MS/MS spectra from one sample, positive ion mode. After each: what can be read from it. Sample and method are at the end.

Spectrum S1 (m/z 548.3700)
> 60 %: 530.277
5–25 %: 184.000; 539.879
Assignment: Tentative composition C28H55NO7P+. Much of the strong signal is not assigned to this ion. Elutes at 486 s.

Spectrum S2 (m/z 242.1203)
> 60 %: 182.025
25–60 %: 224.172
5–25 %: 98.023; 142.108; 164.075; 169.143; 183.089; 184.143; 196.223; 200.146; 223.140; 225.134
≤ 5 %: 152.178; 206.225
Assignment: By mass alone: 142.108 C5H12N5+, 98.023 C4H4NO2+. Elutes at 2042 s.

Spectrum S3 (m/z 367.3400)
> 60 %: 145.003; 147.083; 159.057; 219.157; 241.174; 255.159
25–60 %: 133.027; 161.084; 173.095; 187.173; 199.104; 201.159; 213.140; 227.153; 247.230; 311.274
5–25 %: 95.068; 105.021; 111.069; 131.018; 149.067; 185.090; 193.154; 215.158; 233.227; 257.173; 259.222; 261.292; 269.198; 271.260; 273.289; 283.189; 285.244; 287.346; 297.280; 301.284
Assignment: Unknown. Elutes at 1517 s.

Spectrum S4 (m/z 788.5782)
> 60 %: 184.073 [C5H15NO4P+]
Assignment: Tentative composition C43H83NO9P+. Elutes at 936 s.

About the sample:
Sample origin: Homo sapiens
Instrument: LTQ Velos ETD
Clinical group: undiagnosed disease network participant (proband or relative)
Material: blood plasma
Method: LC-MS/MS lipidomics, positive mode
Title: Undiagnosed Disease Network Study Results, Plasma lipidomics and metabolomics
